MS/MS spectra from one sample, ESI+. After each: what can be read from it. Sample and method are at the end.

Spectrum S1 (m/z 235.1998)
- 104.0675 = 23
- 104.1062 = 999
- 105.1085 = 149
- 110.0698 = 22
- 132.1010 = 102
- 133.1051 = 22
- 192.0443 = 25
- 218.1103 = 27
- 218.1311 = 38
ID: Small ions: 104.1062 C5H14NO+. Candidate ion formulas, none certain: C11H27N2O3+ (39% of fragment height). It comes off at 0.3 min.

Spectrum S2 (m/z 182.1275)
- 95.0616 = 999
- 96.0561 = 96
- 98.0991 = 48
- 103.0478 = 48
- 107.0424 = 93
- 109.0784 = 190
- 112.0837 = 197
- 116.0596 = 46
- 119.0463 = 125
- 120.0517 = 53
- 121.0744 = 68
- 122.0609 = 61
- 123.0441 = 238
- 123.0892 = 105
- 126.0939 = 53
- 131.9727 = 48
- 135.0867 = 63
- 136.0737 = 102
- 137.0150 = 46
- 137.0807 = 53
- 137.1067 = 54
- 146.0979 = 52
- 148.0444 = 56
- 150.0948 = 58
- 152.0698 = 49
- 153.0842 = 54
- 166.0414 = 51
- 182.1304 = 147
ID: Ion C9H16N3O+, likely [M+H]+ of C9H15N3O; structure open. It comes off at 0.3 min.
Annotated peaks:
  m/z 95.0616 C5H7N2+ (C4H9NO lost)
  m/z 96.0561 C4H6N3+ (C5H10O lost)
  m/z 121.0744 C7H9N2+ (C2H7NO lost)
  m/z 122.0609 C7H8NO+ (C2H8N2 lost)
  m/z 137.1067 C8H13N2+ (CH3NO lost)
  m/z 182.1304 C9H16N3O+ precursor

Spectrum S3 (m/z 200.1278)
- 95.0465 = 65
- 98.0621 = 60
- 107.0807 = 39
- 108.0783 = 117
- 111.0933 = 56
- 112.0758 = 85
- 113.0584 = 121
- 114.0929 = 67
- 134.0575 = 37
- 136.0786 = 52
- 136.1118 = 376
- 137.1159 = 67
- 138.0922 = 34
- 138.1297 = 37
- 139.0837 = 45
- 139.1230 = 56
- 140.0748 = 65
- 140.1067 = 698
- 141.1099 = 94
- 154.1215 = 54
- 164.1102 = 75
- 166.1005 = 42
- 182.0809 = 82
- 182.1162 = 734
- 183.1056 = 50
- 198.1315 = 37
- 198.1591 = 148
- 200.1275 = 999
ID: Losses from the precursor: C2H4O2 to 140.1067, CH2O2 + H2O to 136.1118. Candidate ion formulas, none certain: C10H18NO3+ (46% of fragment height). Top candidate: [M+H]+ of C10H17NO3. Assuming C10H18NO3+: fragment formulas: 182.1162 C10H16NO2+, 154.1215 C9H16NO+, 140.1067 C8H14NO+, 138.0922 C8H12NO+, 136.1118 C9H14N+, 113.0584 C6H9O2+, 112.0758 C6H10NO+. It comes off at 0.4 min.

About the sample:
Source given for the study: animalia
Mass spectrometer: maXis
Preparation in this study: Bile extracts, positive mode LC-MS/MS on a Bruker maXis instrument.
Material: bile
Method: positive mode LC-MS/MS, maXis
Data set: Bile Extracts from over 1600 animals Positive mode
Tags: Bile Acids, Animals, Bile Salts
